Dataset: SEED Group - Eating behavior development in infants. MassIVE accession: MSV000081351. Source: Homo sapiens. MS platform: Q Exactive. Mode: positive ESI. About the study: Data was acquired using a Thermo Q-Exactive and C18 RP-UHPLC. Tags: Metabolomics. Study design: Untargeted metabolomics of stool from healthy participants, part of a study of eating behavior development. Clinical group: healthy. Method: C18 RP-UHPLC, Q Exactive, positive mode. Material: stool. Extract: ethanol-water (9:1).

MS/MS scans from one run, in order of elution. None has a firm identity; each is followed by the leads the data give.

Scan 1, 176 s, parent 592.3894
* 89.0597,100% <C4H9O2+>
* 133.0859,62%
* 177.1121,17% <C8H17O4+>
* 87.0441,11% <C4H7O2+>
* 131.0702,4%
Call: Ion C26H58NO13+, likely [M+NH4]+ of C26H54O13; structure open. Likely class: Organooxygen compounds.
Possible structures for C26H54O13 [M+NH4]+ (probability): CCOCCOCCOCCOCCOCCOCCOCCOCCOCCOCCOCCOCCO, p=0.43 | OCCOCCOCCOCCOCCOCCCCOCCOCCOCCOCCOCCOCCO, p=0.05 | not listed, p=0.52

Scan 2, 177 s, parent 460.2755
* 117.0546,100% <C5H9O3+>
* 89.0598,82% <C4H9O2+ (*CCOCCO)>
* 133.0859,46%
* 59.0496,34% <C3H7O+>
* 87.0441,22% <C4H7O2+>
* 103.0390,22% <C4H7O3+>
* 103.0753,19% <C5H11O2+>
* 177.1121,12% <C8H17O4+ (*CCOCCOCCOCCO)>
* 161.0810,10% <C7H13O4+>
* 293.1432,7%
Call: Likely COC(=O)COCCOCCOCCOCCOCCOCCOCCOCCO (C19H38O11, [M+NH4]+). Likely class: Carboxylic acids and derivatives.
Possible structures for C19H38O11 [M+NH4]+ (probability): COC(=O)COCCOCCOCCOCCOCCOCCOCCOCCO, p=0.71 | O=C(O)CCOCCOCCOCCOCCOCCOCCOCCOCCO, p=0.05 | not listed, p=0.24

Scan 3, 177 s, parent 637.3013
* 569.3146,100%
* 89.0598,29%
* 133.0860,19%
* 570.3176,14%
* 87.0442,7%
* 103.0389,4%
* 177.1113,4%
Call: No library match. No confident formula. Low-mass fragments fit 89.0598 C4H9O2+, 87.0442 C4H7O2+. Possible markers: 89.0598 (polyethylene glycol unit).

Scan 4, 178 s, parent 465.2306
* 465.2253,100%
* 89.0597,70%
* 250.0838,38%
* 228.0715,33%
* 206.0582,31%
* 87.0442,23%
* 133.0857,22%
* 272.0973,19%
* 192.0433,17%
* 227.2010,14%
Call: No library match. No confident formula. Low-mass fragments fit 89.0597 C4H9O2+, 87.0442 C4H7O2+. Possible markers: 89.0597 (polyethylene glycol unit).

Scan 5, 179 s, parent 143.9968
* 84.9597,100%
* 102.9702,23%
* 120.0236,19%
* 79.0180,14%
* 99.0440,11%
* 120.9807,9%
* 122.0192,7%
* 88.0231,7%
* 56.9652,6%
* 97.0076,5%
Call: Reads as inorganic or metal-containing ion. This scan alone may not settle the call.

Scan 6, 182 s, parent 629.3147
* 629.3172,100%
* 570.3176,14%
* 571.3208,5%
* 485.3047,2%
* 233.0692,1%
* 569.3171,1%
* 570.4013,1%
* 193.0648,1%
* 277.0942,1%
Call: Best ion formula, uncertain: C26H52NaO15+. The selected precursor is its M+2 isotope peak.

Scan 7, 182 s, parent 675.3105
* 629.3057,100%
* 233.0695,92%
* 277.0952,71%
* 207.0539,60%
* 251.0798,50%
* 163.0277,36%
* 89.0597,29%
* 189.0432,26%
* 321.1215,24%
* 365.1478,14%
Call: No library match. No confident formula. Mass differences fit CH2O2 to 629.3057. Low-mass fragments fit 89.0597 C4H9O2+. Possible markers: 89.0597 (polyethylene glycol unit).

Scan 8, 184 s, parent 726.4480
* 89.0597,100% <C4H9O2+>
* 133.0859,71%
* 177.1121,18% <C8H17O4+>
* 87.0441,15% <C4H7O2+>
* 101.0597,10% <C5H9O2+>
* 145.0859,7% <C7H13O3+>
* 131.0703,4%
Call: Ion C31H68NO17+, likely [M+NH4]+ of C31H64O17; structure open. Likely class: Glycerolipids.
Possible structures for C31H64O17 [M+NH4]+ (probability): OCCOCCOCCOCCOCCOCCOCCOCC(O)COCCOCCOCCOCCOCCOCCOCCO (in silico), p=0.07 | OCCOCCOCCOCCOCCOCCOCCOCCOCC(O)COCCOCCOCCOCCOCCOCCO (in silico), p=0.03 | not listed, p=0.90

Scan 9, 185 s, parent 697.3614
* 697.3616,100% <C32H57O16+ (precursor)>
* 89.0597,26% <C4H9O2+>
* 133.0859,14%
* 87.0439,5% <C4H7O2+>
* 177.1124,3% <C8H17O4+>
* 134.0894,1%
* 164.0706,1%
* 640.5828,1%
* 398.0824,1%
* 155.8984,1%
Call: Best ion formula, uncertain: C32H57O16+. This scan alone may not settle the call.

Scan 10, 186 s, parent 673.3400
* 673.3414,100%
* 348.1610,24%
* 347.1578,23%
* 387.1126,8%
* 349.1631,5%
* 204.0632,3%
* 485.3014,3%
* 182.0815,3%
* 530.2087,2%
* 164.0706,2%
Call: The ion is C28H58KO15+. This ion alone may not settle the call.

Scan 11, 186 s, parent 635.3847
* 89.0597,100% <C4H9O2+ (*CCOCCO)>
* 133.0858,53%
* 87.0441,16% <C4H7O2+>
* 177.1120,10% <C8H17O4+ (*CCOCCOCCOCCO)>
* 131.0703,4%
Call: Likely HO-PEG14-OH, OCCOCCOCCOCCOCCOCCOCCOCCOCCOCCOCCOCCOCCOCCO (C28H58O15, [M+H]+). Likely class: Organooxygen compounds.
Possible structures for C28H58O15 [M+H]+ (probability): HO-PEG14-OH, OCCOCCOCCOCCOCCOCCOCCOCCOCCOCCOCCOCCOCCOCCO, p=0.83 | not listed, p=0.17

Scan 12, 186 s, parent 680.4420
* 89.0597,100% <C4H9O2+>
* 133.0859,60%
* 177.1121,16% <C8H17O4+>
* 87.0441,14% <C4H7O2+>
* 131.0703,5% <C6H11O3+>
Call: Ion C30H66NO15+, likely [M+NH4]+ of C30H62O15; structure open. Likely class: Organooxygen compounds.
Possible structures for C30H62O15 [M+NH4]+ (probability): CCOCCOCCOCCOCCOCCOCCOCCOCCOCCOCCOCCOCCOCCOCCO, p=0.43 | OCCOCCOCCOCCOCCOCCOCCCCOCCOCCOCCOCCOCCOCCOCCO, p=0.17 | not listed, p=0.40

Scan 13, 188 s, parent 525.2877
* 525.2879,100% <C22H46NaO12+ (precursor)>
* 89.0597,73% <C4H9O2+>
* 133.0859,20%
* 135.0205,16%
* 109.0048,14%
* 153.0312,13%
* 437.2345,12% <C18H38NaO10+ (loss of C4H8O2)>
* 393.2101,10% <C16H34NaO9+ (loss of C6H12O3)>
* 90.0629,9%
* 179.0468,9%
Call: [M+Na]+ of C22H46O12; probably undecaethylene glycol, OCCOCCOCCOCCOCCOCCOCCOCCOCCOCCOCCO or a near isomer. Likely class: Organooxygen compounds.
Possible structures for C22H46O12 [M+Na]+ (probability): undecaethylene glycol, OCCOCCOCCOCCOCCOCCOCCOCCOCCOCCOCCO, p=0.36 | not listed, p=0.64

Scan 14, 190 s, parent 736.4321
* 89.0597,100% <C4H9O2+>
* 133.0858,55%
* 87.0441,34% <C4H7O2+>
* 99.0440,26% <C5H7O2+>
* 155.0702,15% <C8H11O3+>
* 111.0440,14% <C6H7O2+>
* 69.0338,13% <C4H5O+>
* 177.1120,12% <C8H17O4+>
* 125.0595,6% <C7H9O2+>
* 83.0492,6% <C5H7O+>
Call: Ion C32H66NO17+, likely [M+NH4]+ of C32H62O17; structure open.
Possible structures for C32H62O17 [M+NH4]+ (probability): OCCOCCOCCOCCOCCOCCOCCOC1COC2C(OCCOCCOCCOCCOCCOCCO)COC12 (in silico), p=0.12 | not listed, p=0.88

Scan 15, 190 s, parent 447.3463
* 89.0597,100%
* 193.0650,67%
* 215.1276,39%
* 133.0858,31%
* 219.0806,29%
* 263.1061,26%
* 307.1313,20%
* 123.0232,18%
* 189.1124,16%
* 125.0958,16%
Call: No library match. No confident formula. Low-mass fragments fit 89.0597 C4H9O2+. Possible markers: 89.0597 (polyethylene glycol unit).

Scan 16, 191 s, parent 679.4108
* 89.0597,100% <C4H9O2+ (*CCOCCO)>
* 133.0859,50%
* 87.0441,17% <C4H7O2+>
* 177.1121,10% <C8H17O4+ (*CCOCCOCCOCCO)>
* 131.0703,4% <C6H11O3+>
Call: Likely HO-PEG15-OH, OCCOCCOCCOCCOCCOCCOCCOCCOCCOCCOCCOCCOCCOCCOCCO (C30H62O16, [M+H]+). Likely class: Organooxygen compounds.
Possible structures for C30H62O16 [M+H]+ (probability): HO-PEG15-OH, OCCOCCOCCOCCOCCOCCOCCOCCOCCOCCOCCOCCOCCOCCOCCO, p=0.86 | not listed, p=0.14

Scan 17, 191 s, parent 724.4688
* 89.0597,100% <C4H9O2+>
* 133.0858,61%
* 177.1121,16% <C8H17O4+>
* 87.0441,16% <C4H7O2+>
* 131.0703,5% <C6H11O3+>
Call: Best ion formula, uncertain: C32H70NO16+.
Possible structures for C32H66O16 [M+NH4]+ (probability): OCCOCCOCCOCCOCCOCCOCCOCCCCOCCOCCOCCOCCOCCOCCOCCO (in silico), p=0.11 | CCOCCOCCOCCOCCOCCOCCOCCOCCOCCOCCOCCOCCOCCOCCOCCO, p=0.04 | not listed, p=0.85

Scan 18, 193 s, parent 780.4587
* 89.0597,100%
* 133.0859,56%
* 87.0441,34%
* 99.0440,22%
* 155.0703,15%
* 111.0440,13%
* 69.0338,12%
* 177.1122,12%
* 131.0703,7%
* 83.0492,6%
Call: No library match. No confident formula. Low-mass fragments fit 155.0703 C8H11O3+, 131.0703 C6H11O3+, 111.0440 C6H7O2+, 99.0440 C5H7O2+, 89.0597 C4H9O2+, 87.0441 C4H7O2+, 83.0492 C5H7O+, 69.0338 C4H5O+. Possible markers: 89.0597 (polyethylene glycol unit).

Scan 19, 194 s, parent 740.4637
* 89.0597,100% <C4H9O2+ (*CCOCCO)>
* 133.0859,55%
* 87.0441,18% <C4H7O2+>
* 177.1121,13% <C8H17O4+ (*CCOCCOCCOCCO)>
* 131.0703,5% <C6H11O3+>
Call: Likely HO-PEG16-OH, OCCOCCOCCOCCOCCOCCOCCOCCOCCOCCOCCOCCOCCOCCOCCOCCO (C32H66O17, [M+NH4]+). Likely class: Organooxygen compounds.
Possible structures for C32H66O17 [M+NH4]+ (probability): HO-PEG16-OH, OCCOCCOCCOCCOCCOCCOCCOCCOCCOCCOCCOCCOCCOCCOCCOCCO, p=0.84 | not listed, p=0.16

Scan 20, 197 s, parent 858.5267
* 89.0597,100% <C4H9O2+>
* 133.0859,71%
* 87.0441,21% <C4H7O2+>
* 177.1122,18% <C8H17O4+>
* 101.0597,9% <C5H9O2+>
* 131.0702,5% <C6H11O3+>
* 145.0857,5% <C7H13O3+>
* 175.0968,3%
Call: Best ion formula, uncertain: C37H80NO20+.

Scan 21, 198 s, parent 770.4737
* 89.0597,100% <C4H9O2+>
* 87.0441,95% <C4H7O2+>
* 133.0858,59%
* 131.0702,27% <C6H11O3+>
* 175.0964,17% <C8H15O4+>
* 177.1120,16% <C8H17O4+>
* 103.0753,10% <C5H11O2+>
* 59.0496,10% <C3H7O+>
* 219.1226,4% <C10H19O5+>
* 113.0596,4% <C6H9O2+>
Call: Best ion formula, uncertain: C33H72NO18+.

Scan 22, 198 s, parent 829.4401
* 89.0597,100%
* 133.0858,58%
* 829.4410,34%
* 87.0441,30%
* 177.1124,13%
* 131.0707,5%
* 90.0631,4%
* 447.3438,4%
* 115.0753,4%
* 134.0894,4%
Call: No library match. No confident formula. Low-mass fragments fit 89.0597 C4H9O2+, 87.0441 C4H7O2+. Possible markers: 89.0597 (polyethylene glycol unit).

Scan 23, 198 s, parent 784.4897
* 89.0597,100% <C4H9O2+ (*CCOCCO)>
* 133.0858,55%
* 87.0441,21% <C4H7O2+>
* 177.1120,12% <C8H17O4+ (*CCOCCOCCOCCO)>
* 131.0702,5% <C6H11O3+>
Call: Likely HO-PEG17-OH, OCCOCCOCCOCCOCCOCCOCCOCCOCCOCCOCCOCCOCCOCCOCCOCCOCCO (C34H70O18, [M+NH4]+). Likely class: Organooxygen compounds.
Possible structures for C34H70O18 [M+NH4]+ (probability): HO-PEG17-OH, OCCOCCOCCOCCOCCOCCOCCOCCOCCOCCOCCOCCOCCOCCOCCOCCOCCO, p=0.87 | not listed, p=0.13

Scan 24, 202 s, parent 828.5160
* 89.0597,100% <C4H9O2+ (*CCOCCO)>
* 133.0858,56%
* 87.0441,22% <C4H7O2+>
* 177.1120,13% <C8H17O4+ (*CCOCCOCCOCCO)>
* 131.0702,5% <C6H11O3+>
* 175.0964,3%
Call: Likely OCCOCCOCCOCCOCCOCCOCCOCCOCCOCCOCCOCCOCCOCCOCCOCCOCCOCCO (C36H74O19, [M+NH4]+). Likely class: Organooxygen compounds.
Possible structures for C36H74O19 [M+NH4]+ (probability): OCCOCCOCCOCCOCCOCCOCCOCCOCCOCCOCCOCCOCCOCCOCCOCCOCCOCCO, p=0.70 | not listed, p=0.30

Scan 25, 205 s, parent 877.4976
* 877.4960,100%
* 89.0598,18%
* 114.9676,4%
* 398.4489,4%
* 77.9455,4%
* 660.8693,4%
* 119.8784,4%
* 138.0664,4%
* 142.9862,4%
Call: Best ion formula, uncertain: C38H78NaO20+. This ion alone may not settle the call.

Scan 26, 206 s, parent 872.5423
* 89.0597,100% <C4H9O2+ (*CCOCCO)>
* 133.0859,53%
* 87.0441,23% <C4H7O2+>
* 177.1121,12% <C8H17O4+ (*CCOCCOCCOCCO)>
* 131.0703,6% <C6H11O3+>
* 73.0650,3%
Call: Likely OCCOCCOCCOCCOCCOCCOCCOCCOCCOCCOCCOCCOCCOCCOCCOCCOCCOCCOCCO (C38H78O20, [M+NH4]+). Likely class: Organooxygen compounds.
Possible structures for C38H78O20 [M+NH4]+ (probability): OCCOCCOCCOCCOCCOCCOCCOCCOCCOCCOCCOCCOCCOCCOCCOCCOCCOCCOCCO, p=0.73 | not listed, p=0.27

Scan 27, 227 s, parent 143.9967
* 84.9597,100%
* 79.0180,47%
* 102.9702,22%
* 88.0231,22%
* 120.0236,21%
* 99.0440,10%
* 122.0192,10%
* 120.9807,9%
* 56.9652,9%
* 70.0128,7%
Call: Reads as inorganic or metal-containing ion. This scan alone may not settle the call.

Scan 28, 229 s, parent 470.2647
* 345.1811,100% <C19H25N2O4+ (loss of C7H11NO)>
* 470.2649,91% <C26H36N3O5+ (precursor)>
* 166.0863,17% <C9H12NO2+>
* 83.0856,15% <C6H11+>
* 126.0913,15% <C7H12NO+>
* 180.1019,9% <C10H14NO2+>
* 346.1844,8%
* 55.0547,8% <C4H7+>
* 285.1591,6% <C17H21N2O2+ (loss of C9H15NO3)>
* 344.1724,5%
Call: Best ion formula, uncertain: C26H36N3O5+. Possibly formed in the source.

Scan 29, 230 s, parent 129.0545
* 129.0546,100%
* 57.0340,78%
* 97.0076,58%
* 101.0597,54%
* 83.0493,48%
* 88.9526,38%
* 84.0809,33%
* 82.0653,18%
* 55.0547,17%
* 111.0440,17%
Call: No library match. No confident formula. Mass differences fit H2O to 111.0440, CO to 101.0597, CH2O2 to 83.0493, C2H2O3 to 55.0547. Low-mass fragments fit 111.0440 C6H7O2+, 101.0597 C5H9O2+, 83.0493 C5H7O+, 57.0340 C3H5O+, 55.0547 C4H7+.

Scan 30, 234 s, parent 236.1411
* 142.1227,100% <C8H16NO+ (loss of C3H7ClO)>
* 236.1422,81% <C11H23ClNO2+ (precursor)>
* 136.0524,80% <C5H11ClNO+ (loss of C6H12O)>
* 212.9642,48%
* 56.9652,33%
* 190.0936,24%
* 213.9224,22%
* 95.0855,16% <C7H11+ (loss of C4H12ClNO2)>
* 81.0701,14% <C6H9+ (loss of C5H14ClNO2)>
* 184.9692,14%
Call: Best ion formula, uncertain: C11H23ClNO2+. This scan alone may not settle the call.
Possible structures for C11H22ClNO2 [M+H]+ (probability): CC1(C)CC(O)CC(C)(C)N1OCCCl (in silico), p=0.12 | not listed, p=0.88

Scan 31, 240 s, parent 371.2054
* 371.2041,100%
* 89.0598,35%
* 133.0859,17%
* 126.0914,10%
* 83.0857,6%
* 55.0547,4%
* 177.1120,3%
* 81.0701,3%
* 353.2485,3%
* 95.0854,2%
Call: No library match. No confident formula. Low-mass fragments fit 126.0914 C7H12NO+, 95.0854 C7H11+, 89.0598 C4H9O2+, 83.0857 C6H11+, 81.0701 C6H9+, 55.0547 C4H7+. Possible markers: 89.0598 (polyethylene glycol unit).

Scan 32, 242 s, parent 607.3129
* 180.1018,100% <C10H14NO2+>
* 317.1492,97% <C17H21N2O4+>
* 315.1330,35% <C17H19N2O4+>
* 303.1337,22% <C16H19N2O4+>
* 257.1281,17% <C15H17N2O2+>
* 318.1525,9%
* 89.0597,7%
* 301.1539,7% <C17H21N2O3+>
* 285.1224,6% <C16H17N2O3+>
* 482.2284,5% <C26H32N3O6+ (loss of C7H11NO)>
Call: Ion C33H43N4O7+, likely [M+H]+ of C33H42N4O7; structure open. Likely class: Tetrapyrroles and derivatives. This scan alone may not settle the call.
Possible structures for C33H42N4O7 [M+H]+ (probability): C=CC1=C(C)C(Cc2[nH]c(Cc3[nH]c(C=C4NC(=O)C(C)C4CC)c(C)c3CCC(=O)O)c(CC(O)C(=O)O)c2C)NC1=O, p=0.06 | C=CC1=C(C)C(Cc2[nH]c(Cc3[nH]c(C=C4NC(=O)C(C)C4CCO)c(C)c3CCC(=O)O)c(CCC(=O)O)c2C)NC1=O, p=0.03 | C=CC1=C(C)C(Cc2[nH]c(Cc3[nH]c(C=C4NC(=O)C(C)C4C(C)O)c(C)c3CCC(=O)O)c(CCC(=O)O)c2C)NC1=O, p=0.03 | CC=C1C(=O)NC(Cc2[nH]c(Cc3[nH]c(C=C4NC(=O)C(C)C4CC)c(C)c3CCC(=O)O)c(CCC(=O)O)c2C)C1=CO, p=0.03 | not listed, p=0.85

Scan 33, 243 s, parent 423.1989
* 423.1971,100% <C20H32NaO8+ (precursor)>
* 89.0598,23% <C4H9O2+>
* 387.2538,14%
* 227.0891,12% <C9H16NaO5+ (loss of C11H16O3)>
* 81.0700,10% <C6H9+>
* 126.0913,10%
* 133.0860,10%
* 83.0855,10% <C6H11+>
* 380.1790,9% <C18H29NaO7+•>
* 73.0287,9% <C3H5O2+>
Call: Best ion formula, uncertain: C20H32NaO8+.

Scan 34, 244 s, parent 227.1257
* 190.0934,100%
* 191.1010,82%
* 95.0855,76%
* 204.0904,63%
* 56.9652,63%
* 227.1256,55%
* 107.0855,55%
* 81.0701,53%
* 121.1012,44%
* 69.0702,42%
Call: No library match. No confident formula. Low-mass fragments fit 69.0702 C5H9+.
